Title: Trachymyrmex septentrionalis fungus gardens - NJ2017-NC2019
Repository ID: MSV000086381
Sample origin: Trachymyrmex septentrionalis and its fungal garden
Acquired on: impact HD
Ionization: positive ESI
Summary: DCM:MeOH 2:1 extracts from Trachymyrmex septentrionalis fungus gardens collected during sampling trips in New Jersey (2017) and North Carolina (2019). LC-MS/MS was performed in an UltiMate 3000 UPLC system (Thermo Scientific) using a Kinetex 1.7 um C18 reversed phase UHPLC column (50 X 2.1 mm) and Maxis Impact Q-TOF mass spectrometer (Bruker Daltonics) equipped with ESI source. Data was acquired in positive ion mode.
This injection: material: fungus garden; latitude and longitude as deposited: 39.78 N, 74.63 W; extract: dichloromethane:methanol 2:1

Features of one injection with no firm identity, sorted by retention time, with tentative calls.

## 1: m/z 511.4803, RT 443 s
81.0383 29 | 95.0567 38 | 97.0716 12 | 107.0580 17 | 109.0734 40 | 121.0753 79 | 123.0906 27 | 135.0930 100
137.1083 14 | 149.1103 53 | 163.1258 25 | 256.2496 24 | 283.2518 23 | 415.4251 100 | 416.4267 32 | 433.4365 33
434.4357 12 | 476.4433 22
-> Mass differences fit H2O + NH3 to 476.4433. No confident formula. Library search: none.

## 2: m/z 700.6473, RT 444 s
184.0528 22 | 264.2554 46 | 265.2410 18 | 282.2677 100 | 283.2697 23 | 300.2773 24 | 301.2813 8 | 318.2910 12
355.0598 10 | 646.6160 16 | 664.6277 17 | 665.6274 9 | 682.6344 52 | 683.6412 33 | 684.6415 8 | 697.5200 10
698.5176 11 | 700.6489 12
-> Ion formula probably C42H86NO6+. A better scan would help confirm this. Some main peaks are unassigned, so the spectrum may be mixed.

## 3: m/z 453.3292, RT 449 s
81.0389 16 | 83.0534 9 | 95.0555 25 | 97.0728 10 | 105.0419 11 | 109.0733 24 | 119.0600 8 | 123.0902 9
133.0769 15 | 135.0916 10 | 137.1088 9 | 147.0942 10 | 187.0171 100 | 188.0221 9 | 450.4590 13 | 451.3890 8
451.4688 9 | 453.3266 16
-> Low-mass fragments fit 135.0916 C8H11N2+, 119.0600 C7H7N2+. No confident formula. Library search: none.

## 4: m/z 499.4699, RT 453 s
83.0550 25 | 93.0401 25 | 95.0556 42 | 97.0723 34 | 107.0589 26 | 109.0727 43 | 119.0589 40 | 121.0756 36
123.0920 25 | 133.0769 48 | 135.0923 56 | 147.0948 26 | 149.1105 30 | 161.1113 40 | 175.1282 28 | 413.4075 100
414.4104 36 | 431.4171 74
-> Low-mass fragments fit 123.0920 C7H11N2+, 121.0756 C7H9N2+. No confident formula. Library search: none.

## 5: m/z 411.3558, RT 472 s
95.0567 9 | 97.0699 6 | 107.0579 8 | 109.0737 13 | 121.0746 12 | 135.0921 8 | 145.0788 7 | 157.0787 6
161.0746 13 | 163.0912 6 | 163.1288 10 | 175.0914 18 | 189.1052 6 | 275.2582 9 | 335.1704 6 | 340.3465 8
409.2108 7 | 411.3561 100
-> Low-mass fragments fit 135.0921 C8H11N2+. No confident formula. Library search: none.

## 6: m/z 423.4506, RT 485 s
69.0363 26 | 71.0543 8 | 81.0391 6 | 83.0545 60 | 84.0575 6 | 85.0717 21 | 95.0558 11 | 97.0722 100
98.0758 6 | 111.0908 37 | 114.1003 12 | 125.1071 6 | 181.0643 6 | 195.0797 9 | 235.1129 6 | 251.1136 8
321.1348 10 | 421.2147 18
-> Low-mass fragments fit 125.1071 C7H13N2+. No confident formula. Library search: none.

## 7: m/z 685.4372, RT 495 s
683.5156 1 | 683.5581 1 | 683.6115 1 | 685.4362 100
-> The ion is C42H63NaO4P+. This ion alone may not settle the call.

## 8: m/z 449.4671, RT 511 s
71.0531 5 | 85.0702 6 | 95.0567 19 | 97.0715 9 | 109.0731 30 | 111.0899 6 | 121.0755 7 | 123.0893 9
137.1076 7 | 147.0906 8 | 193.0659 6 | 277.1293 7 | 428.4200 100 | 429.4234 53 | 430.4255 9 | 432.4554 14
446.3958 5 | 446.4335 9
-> Low-mass fragments fit 137.1076 C8H13N2+, 121.0755 C7H9N2+. No confident formula. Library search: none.

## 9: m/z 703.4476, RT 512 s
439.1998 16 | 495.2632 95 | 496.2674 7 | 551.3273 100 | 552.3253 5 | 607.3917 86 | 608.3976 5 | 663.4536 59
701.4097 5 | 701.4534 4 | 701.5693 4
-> Ion formula probably C42H65NaO5P+.
Annotated peaks: m/z 663.4536 C42H64O4P+ (loss of HNaO); m/z 607.3917 C38H56O4P+ (loss of C4H9NaO); m/z 495.2632 C28H41NaO4P+; m/z 439.1998 C24H33NaO4P+

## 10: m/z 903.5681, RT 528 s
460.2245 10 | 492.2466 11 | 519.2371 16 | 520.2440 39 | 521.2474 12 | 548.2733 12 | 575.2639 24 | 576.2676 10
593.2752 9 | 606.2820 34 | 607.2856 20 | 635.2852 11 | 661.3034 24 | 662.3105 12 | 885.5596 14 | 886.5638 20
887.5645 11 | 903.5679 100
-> Ion formula probably C55H75N4O7+. A better scan would help confirm this.
Annotated peaks: m/z 903.5679 C55H75N4O7+ (precursor); m/z 662.3105 C41H44NO7+; m/z 635.2852 C37H39N4O6+; m/z 606.2820 C36H38N4O5+•; m/z 593.2752 C35H37N4O5+; m/z 575.2639 C35H35N4O4+; m/z 520.2440 C29H34N3O6+; m/z 519.2371 C31H35O7+

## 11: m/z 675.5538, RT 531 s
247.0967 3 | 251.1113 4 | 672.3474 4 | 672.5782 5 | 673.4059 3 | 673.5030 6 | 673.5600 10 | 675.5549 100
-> Reads as inorganic or metal-containing ion. A better scan would help confirm this.

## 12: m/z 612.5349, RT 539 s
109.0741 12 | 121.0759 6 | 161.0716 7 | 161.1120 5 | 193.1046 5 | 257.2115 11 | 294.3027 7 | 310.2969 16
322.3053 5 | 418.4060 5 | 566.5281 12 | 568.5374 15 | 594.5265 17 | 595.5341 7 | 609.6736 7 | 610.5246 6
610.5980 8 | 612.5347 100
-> Mass differences fit CH2O2 to 566.5281. Low-mass fragments fit 121.0759 C7H9N2+. No confident formula. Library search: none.

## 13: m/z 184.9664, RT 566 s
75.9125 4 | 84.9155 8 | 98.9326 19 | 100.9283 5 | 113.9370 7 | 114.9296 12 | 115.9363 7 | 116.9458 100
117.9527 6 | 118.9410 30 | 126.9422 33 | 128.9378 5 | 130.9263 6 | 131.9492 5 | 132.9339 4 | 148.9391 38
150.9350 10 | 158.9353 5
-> Reads as inorganic or metal-containing ion.
